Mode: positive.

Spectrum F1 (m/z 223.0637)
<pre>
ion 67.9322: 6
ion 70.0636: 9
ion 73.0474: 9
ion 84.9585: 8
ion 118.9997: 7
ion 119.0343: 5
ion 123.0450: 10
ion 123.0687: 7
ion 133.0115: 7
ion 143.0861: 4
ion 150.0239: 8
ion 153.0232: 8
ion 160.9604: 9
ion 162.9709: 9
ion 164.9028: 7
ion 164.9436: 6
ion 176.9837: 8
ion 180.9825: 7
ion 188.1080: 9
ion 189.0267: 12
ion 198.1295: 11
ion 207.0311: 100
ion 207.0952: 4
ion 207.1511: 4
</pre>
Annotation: Tentative composition C9H19S3+. This scan alone may not settle the call. tR 892 s.

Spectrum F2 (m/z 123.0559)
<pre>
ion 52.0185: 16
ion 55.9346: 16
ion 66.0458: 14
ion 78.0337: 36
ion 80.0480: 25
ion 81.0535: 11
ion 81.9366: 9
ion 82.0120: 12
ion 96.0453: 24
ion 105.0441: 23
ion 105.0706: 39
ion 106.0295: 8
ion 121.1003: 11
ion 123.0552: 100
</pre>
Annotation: Precursor loses NH3 to 106.0295, HCN to 96.0453, CH3NO to 78.0337. Fragments with one fitting formula: 78.0337 C5H4N+, 52.0185 C3H2N+. Formula: undetermined. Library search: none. tR 895 s.

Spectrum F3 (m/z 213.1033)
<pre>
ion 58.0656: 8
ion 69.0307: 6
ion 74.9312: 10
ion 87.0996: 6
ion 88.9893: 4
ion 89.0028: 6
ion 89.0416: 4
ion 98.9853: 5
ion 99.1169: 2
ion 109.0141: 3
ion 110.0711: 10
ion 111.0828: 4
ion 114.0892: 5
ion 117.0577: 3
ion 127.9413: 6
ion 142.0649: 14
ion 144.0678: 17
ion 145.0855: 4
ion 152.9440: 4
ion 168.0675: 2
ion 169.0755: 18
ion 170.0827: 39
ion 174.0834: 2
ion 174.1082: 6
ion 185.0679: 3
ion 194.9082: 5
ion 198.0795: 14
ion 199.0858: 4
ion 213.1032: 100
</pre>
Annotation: Tentative composition C13H13N2O+. This scan alone may not settle the call. tR 897 s.

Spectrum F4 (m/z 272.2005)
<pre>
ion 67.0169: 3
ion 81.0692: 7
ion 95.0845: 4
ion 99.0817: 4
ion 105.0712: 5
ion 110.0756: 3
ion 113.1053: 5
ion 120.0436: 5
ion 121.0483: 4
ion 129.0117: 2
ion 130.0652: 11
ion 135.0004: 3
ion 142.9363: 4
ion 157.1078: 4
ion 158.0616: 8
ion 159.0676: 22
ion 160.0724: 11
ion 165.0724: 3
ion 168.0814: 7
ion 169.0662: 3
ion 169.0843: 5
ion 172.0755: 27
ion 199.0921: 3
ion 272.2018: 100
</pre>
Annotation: Tentatively 2-Nonylquinolin-4(1h)-One, CCCCCCCCCc1cc(=O)c2ccccc2[nH]1 or a related isomer (C18H25NO, [M+H]+). tR 898 s.

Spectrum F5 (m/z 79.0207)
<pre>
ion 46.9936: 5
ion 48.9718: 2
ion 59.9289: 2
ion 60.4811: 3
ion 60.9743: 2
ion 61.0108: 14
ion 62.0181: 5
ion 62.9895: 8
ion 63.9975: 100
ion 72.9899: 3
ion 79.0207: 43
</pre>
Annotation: Likely Dimethyl sulfoxide, C[S+](C)[O-] (C2H6OS, [M+H]+). Confidence 0.78. tR 905 s.
Peak formulas, by exact mass: 61.0108: C2H5S+ | 62.9895: CH3OS+ | 79.0207: C2H7OS+ (precursor)
Candidates for C2H6OS [M+H]+, with the chance of each: 0.78 Dimethyl sulfoxide, C[S+](C)[O-] | 0.22 other

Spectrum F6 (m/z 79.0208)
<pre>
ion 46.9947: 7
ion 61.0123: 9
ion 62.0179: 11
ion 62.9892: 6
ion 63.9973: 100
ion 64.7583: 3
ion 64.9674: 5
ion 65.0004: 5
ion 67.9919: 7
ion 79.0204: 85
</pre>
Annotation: Likely Dimethyl sulfoxide, C[S+](C)[O-] (C2H6OS, [M+H]+). Confidence 0.78. tR 905 s.
Peak formulas, by exact mass: 46.9947: CH3S+ | 62.9892: CH3OS+ | 79.0204: C2H7OS+ (precursor)
Candidates for C2H6OS [M+H]+, with the chance of each: 0.78 Dimethyl sulfoxide, C[S+](C)[O-] | 0.22 other

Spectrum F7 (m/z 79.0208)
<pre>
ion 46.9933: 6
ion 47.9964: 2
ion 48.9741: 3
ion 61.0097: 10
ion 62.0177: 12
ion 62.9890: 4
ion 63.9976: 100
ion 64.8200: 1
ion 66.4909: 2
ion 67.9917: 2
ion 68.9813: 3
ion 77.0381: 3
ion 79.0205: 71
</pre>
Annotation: Likely Dimethyl sulfoxide, C[S+](C)[O-] (C2H6OS, [M+H]+). This scan alone may not settle the call. Confidence 0.84. tR 906 s.
Peak formulas, by exact mass: 61.0097: C2H5S+ | 62.9890: CH3OS+ | 79.0205: C2H7OS+ (precursor)
Candidates for C2H6OS [M+H]+, with the chance of each: 0.84 Dimethyl sulfoxide, C[S+](C)[O-] | 0.16 other

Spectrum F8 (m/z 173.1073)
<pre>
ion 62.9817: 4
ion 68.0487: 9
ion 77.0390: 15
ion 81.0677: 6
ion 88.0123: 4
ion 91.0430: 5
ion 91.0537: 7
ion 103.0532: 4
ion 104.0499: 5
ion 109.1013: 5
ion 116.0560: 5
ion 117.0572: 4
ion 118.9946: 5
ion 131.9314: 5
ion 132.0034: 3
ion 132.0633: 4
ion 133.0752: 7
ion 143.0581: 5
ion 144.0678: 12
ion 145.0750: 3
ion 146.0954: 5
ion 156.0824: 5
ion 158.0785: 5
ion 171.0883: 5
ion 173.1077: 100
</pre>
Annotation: Ion formula C11H13N2+; adduct and structure open. tR 907 s.

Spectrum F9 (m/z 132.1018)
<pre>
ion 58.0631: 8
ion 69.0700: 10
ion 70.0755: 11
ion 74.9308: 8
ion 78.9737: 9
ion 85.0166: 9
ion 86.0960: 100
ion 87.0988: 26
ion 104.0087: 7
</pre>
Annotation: Likely Isoleucine, CCC(C)C(N)C(=O)O or a close isomer (C6H13NO2, [M+H]+). This scan alone may not settle the call. Confidence 0.78. tR 907 s.
Peak formulas, by exact mass: 69.0700: C5H9+ | 86.0960: C5H12N+
Candidates for C6H13NO2 [M+H]+, with the chance of each: 0.78 Isoleucine, CCC(C)C(N)C(=O)O | 0.22 other

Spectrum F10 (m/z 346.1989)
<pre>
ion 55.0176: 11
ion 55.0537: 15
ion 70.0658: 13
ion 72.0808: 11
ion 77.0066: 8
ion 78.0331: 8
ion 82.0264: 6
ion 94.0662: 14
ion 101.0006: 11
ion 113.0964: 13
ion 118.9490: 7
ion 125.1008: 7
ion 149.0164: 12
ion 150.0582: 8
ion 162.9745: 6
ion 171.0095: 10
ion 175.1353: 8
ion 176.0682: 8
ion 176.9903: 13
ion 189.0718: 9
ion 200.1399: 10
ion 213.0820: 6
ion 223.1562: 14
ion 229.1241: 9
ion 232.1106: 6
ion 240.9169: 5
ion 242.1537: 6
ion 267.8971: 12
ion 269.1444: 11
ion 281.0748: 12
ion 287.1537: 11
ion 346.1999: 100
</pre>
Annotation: A weak lead: FA 14:2;O amide of homoserine lactone, C18H29NO4, [M+Na]+. Another ion of the same compound would help confirm this. Confidence 0.54. tR 914 s.
Peak formulas, by exact mass: 55.0176: C3H3O+ | 55.0537: C4H7+ | 70.0658: C4H8N+ | 72.0808: C4H10N+ | 78.0331: C5H4N+ | 82.0264: C2H5NNaO+ | 94.0662: C6H8N+ | 113.0964: C7H13O+ | 175.1353: C12H17N+• | 176.0682: C8H11NNaO2+ | 223.1562: C13H21NO2+• | 242.1537: C16H20NO+ | 346.1999: C18H29NNaO4+ (precursor)

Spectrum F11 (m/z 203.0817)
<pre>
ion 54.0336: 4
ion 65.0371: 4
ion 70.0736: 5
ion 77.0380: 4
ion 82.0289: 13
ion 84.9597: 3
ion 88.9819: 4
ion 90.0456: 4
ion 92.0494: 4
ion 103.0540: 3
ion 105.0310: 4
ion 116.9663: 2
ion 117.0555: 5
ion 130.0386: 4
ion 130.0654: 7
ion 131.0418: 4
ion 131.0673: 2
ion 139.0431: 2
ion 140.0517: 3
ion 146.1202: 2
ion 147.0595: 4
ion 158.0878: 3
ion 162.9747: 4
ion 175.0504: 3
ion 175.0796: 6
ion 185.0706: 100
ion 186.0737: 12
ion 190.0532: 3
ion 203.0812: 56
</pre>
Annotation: Likely Vasicinone, O=c1c2ccccc2nc2n1CCC2O (C11H10N2O2, [M+H]+). Class: Diazanaphthalenes. This scan alone may not settle the call. Confidence 0.82. tR 916 s.
Peak formulas, by exact mass: 54.0336: C3H4N+ | 77.0380: C6H5+ phenyl | 82.0289: C4H4NO+ | 130.0654: C9H8N+ | 185.0706: C11H9N2O+ | 203.0812: C11H11N2O2+ (precursor)
Candidates for C11H10N2O2 [M+H]+, with the chance of each: 0.82 Vasicinone, O=c1c2ccccc2nc2n1CCC2O | 0.18 other

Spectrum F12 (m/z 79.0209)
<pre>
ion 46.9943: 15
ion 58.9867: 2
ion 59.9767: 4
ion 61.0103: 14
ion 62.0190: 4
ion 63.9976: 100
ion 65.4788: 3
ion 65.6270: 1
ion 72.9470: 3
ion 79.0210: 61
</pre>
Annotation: Likely Dimethyl sulfoxide, C[S+](C)[O-] (C2H6OS, [M+H]+). Confidence 0.78. tR 917 s.
Peak formulas, by exact mass: 46.9943: CH3S+ | 61.0103: C2H5S+ | 79.0210: C2H7OS+ (precursor)
Candidates for C2H6OS [M+H]+, with the chance of each: 0.78 Dimethyl sulfoxide, C[S+](C)[O-] | 0.22 other

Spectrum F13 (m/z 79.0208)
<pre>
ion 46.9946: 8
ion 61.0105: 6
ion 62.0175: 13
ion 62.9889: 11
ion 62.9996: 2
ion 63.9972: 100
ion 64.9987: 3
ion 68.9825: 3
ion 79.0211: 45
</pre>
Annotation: Likely Dimethyl sulfoxide, C[S+](C)[O-] (C2H6OS, [M+H]+). Confidence 0.78. tR 918 s.
Peak formulas, by exact mass: 46.9946: CH3S+ | 61.0105: C2H5S+ | 79.0211: C2H7OS+ (precursor)
Candidates for C2H6OS [M+H]+, with the chance of each: 0.78 Dimethyl sulfoxide, C[S+](C)[O-] | 0.22 other

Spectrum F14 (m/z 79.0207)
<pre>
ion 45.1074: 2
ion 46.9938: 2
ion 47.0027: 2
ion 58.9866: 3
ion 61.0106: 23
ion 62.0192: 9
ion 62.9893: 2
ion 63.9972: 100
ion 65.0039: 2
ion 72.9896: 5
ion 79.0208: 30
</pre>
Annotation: Likely Dimethyl sulfoxide, C[S+](C)[O-] (C2H6OS, [M+H]+). Confidence 0.78. tR 918 s.
Peak formulas, by exact mass: 61.0106: C2H5S+ | 79.0208: C2H7OS+ (precursor)
Candidates for C2H6OS [M+H]+, with the chance of each: 0.78 Dimethyl sulfoxide, C[S+](C)[O-] | 0.22 other

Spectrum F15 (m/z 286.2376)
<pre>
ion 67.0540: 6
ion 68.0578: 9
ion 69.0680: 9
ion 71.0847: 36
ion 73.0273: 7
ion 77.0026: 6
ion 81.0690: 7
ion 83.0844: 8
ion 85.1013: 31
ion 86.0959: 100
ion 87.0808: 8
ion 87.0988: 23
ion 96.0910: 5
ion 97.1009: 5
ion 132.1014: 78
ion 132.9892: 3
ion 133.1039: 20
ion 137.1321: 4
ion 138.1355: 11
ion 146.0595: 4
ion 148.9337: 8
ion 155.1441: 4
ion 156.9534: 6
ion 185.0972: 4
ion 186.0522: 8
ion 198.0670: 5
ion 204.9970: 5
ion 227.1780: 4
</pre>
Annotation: C16H32NO3+; most likely C16H31NO3 as [M+H]+. No structure assigned. Class: Carboxylic acids and derivatives. Confidence 0.89. tR 923 s.
Peak formulas, by exact mass: 67.0540: C5H7+ | 71.0847: C5H11+ | 81.0690: C6H9+ | 85.1013: C6H13+ | 86.0959: C5H12N+ | 87.0808: C5H11O+ | 97.1009: C7H13+ | 132.1014: C6H14NO2+ | 155.1441: C10H19O+
Candidates for C16H31NO3 [M+H]+, with the chance of each: 0.14 Leu-C10:0, CCCCCCCCCC(=O)NC(CC(C)C)C(=O)O | 0.04 2-(decanoylamino)hexanoic acid, CCCCCCCCCC(=O)NC(CCCC)C(=O)O | 0.82 other

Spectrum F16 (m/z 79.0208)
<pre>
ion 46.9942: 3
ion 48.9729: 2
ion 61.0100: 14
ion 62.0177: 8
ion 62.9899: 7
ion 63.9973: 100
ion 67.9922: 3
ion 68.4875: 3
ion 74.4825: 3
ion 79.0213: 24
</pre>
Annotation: Likely Dimethyl sulfoxide, C[S+](C)[O-] (C2H6OS, [M+H]+). Confidence 0.78. tR 931 s.
Peak formulas, by exact mass: 61.0100: C2H5S+ | 62.9899: CH3OS+ | 79.0213: C2H7OS+ (precursor)
Candidates for C2H6OS [M+H]+, with the chance of each: 0.78 Dimethyl sulfoxide, C[S+](C)[O-] | 0.22 other

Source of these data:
Species: Pseudomonas aeruginosa
Acquired on: timsTOF Pro
This injection: time: grown to OD600 about 2; extract: methanol; material: bacterial cell pellet; method: reversed-phase C18 LC-MS, ESI positive, timsTOF Pro; strain: isolate CH2682; medium: LB medium
Data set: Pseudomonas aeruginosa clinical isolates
Keywords: Pseudomonas aeruginosa
Accession: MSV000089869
